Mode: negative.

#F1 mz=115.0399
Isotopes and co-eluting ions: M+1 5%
58.060 / 57%
58.968 / 70%
59.013 / 100% C2H3O2- (loss of C3H4O)
71.050 / 75% C4H7O- (loss of CO2)
ID: Tentative composition C5H7O3-. It comes off at 18.8 min. Energy setting: 35.

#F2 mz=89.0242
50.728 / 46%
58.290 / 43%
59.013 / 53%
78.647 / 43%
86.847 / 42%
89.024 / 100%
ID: Ion formula C3H5O3-; adduct and structure open. Possibly formed in the source. Much of the strong signal is not assigned to this ion. It comes off at 18.9 min. Energy setting: 35.

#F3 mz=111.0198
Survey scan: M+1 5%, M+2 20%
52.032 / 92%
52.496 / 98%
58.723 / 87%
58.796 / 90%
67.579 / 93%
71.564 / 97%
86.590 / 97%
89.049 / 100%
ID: Tentative composition C4H3N2O2-. A better scan would help confirm this. Much of the strong signal is not assigned to this ion. It comes off at 18.9 min. Energy setting: 35.

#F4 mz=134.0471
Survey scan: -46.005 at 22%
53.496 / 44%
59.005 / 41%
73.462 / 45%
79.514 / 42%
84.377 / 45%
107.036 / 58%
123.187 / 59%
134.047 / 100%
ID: Ion formula C5H4N5-; adduct and structure open. A better scan would help confirm this. Much of the strong signal is not assigned to this ion. It comes off at 18.9 min. Energy setting: 35.

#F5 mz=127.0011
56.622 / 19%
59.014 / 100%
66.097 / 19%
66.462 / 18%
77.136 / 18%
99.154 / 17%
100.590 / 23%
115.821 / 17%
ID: Tentative composition C3H4NaO4-. Another ion of the same compound would help confirm this. Much of the strong signal is not assigned to this ion. It comes off at 18.9 min. Energy setting: 35.

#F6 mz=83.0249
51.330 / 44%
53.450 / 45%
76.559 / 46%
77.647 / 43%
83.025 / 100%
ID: Tentative composition C3H3N2O-. A better scan would help confirm this. Much of the strong signal is not assigned to this ion. It comes off at 18.9 min. Energy setting: 35.

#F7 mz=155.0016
59.014 / 100% C2H3O2- (loss of CH4O3S)
ID: Tentative composition C3H7O5S-. The call may need more than this one scan. It comes off at 18.9 min. Energy setting: 35.
Structure candidates for C3H8O5S [M-H]-, most likely first: LLQ, O=S(=O)(O)CC(O)CO, p=0.45 | 2,2-dihydroxypropane-1-sulfonic acid, CC(O)(O)CS(=O)(=O)O, p=0.03 | none of these, p=0.52

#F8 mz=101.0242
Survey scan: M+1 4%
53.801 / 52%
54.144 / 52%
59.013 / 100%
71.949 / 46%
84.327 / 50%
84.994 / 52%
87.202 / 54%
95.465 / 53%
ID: Ion formula C4H5O3-; adduct and structure open. A better scan would help confirm this. Much of the strong signal is not assigned to this ion. It comes off at 18.9 min. Energy setting: 35.

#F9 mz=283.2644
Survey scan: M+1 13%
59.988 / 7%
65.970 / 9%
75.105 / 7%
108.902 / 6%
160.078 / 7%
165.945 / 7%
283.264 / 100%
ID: Tentative composition C18H35O2-. It comes off at 18.9 min. Energy setting: 35.

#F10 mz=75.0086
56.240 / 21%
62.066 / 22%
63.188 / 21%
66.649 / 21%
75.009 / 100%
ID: Tentative composition C2H3O3-. Possibly formed in the source. It comes off at 18.9 min. Energy setting: 35.

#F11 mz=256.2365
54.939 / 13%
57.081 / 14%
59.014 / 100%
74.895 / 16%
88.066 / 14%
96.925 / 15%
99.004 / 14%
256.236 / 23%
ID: Ion formula C16H31O2-; adduct and structure open. The selected precursor is its M+1 isotope peak. It comes off at 19.0 min. Energy setting: 35.

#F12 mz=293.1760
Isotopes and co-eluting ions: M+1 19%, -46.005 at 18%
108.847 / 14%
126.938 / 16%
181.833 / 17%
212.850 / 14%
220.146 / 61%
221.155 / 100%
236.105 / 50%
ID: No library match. Tentative formulas, best first: C17H25O4- 0.85. It comes off at 19.0 min. Energy setting: 35.

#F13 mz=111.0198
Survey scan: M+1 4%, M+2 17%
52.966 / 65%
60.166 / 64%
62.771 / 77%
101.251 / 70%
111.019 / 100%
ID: Tentative composition C4H3N2O2-. A better scan would help confirm this. Much of the strong signal is not assigned to this ion. It comes off at 19.0 min. Energy setting: 35.

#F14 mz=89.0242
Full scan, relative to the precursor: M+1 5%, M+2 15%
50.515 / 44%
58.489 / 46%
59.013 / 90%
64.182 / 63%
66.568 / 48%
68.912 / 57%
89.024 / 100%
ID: Ion formula C3H5O3-; adduct and structure open. Possibly formed in the source. Much of the strong signal is not assigned to this ion. It comes off at 19.0 min. Energy setting: 35.

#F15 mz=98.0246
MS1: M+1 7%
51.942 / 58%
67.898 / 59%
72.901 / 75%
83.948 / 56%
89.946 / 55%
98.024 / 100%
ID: Tentative composition C4H4NO2-. Possibly formed in the source. Much of the strong signal is not assigned to this ion. It comes off at 19.0 min. Energy setting: 35.

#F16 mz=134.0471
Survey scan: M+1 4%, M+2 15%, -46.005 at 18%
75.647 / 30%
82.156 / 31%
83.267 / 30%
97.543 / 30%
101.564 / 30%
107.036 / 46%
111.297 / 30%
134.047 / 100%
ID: Ion formula C5H4N5-; adduct and structure open. A better scan would help confirm this. Much of the strong signal is not assigned to this ion. It comes off at 19.0 min. Energy setting: 35.

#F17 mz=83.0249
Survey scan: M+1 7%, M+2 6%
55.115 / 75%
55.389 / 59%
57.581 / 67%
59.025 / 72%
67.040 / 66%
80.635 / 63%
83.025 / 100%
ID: Ion formula C3H3N2O-; adduct and structure open. A better scan would help confirm this. Much of the strong signal is not assigned to this ion. It comes off at 19.0 min. Energy setting: 35.

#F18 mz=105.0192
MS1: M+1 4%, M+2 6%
59.014 / 100% C2H3O2- (loss of CH2O2)
ID: Ion formula C3H5O4-; adduct and structure open. A better scan would help confirm this. It comes off at 19.0 min. Energy setting: 35.

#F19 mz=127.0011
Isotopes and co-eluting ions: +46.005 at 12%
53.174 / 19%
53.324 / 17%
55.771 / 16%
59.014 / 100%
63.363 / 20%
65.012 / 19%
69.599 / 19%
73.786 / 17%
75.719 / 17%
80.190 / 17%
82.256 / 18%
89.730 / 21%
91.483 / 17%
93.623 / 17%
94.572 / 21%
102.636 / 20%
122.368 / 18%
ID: Tentative composition C3H4NaO4-. Another ion of the same compound would help confirm this. Much of the strong signal is not assigned to this ion. It comes off at 19.0 min. Energy setting: 35.

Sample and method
Organism or sample type: Vibrio cholerae
Mass spectrometer: Thermo Fusion Orbitrap
Sample metadata: genotype: wild type; material: bacterial cells; method: hilic neg; strain: N16961 background; sample source: Bacterial origin
Project: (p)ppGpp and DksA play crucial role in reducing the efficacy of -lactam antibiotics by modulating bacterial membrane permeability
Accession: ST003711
